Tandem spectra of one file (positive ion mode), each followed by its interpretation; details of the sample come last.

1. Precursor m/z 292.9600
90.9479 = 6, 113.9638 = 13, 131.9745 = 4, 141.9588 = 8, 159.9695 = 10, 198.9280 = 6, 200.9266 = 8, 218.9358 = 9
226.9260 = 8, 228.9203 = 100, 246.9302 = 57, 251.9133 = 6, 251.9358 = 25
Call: Likely inorganic or metal-containing ion. Elutes at 8.2 min.

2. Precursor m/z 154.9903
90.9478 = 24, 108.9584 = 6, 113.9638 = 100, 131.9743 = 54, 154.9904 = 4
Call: Likely inorganic or metal-containing ion. Elutes at 8.2 min.

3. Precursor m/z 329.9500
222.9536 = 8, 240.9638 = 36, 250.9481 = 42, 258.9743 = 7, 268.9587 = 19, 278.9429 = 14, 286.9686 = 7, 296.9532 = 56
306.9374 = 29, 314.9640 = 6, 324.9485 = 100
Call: Likely inorganic or metal-containing ion. Elutes at 8.2 min.

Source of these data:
MS platform: Q-Exactive
Run type: blank
Study: Pseudonitzschia Metabolomes
Tags: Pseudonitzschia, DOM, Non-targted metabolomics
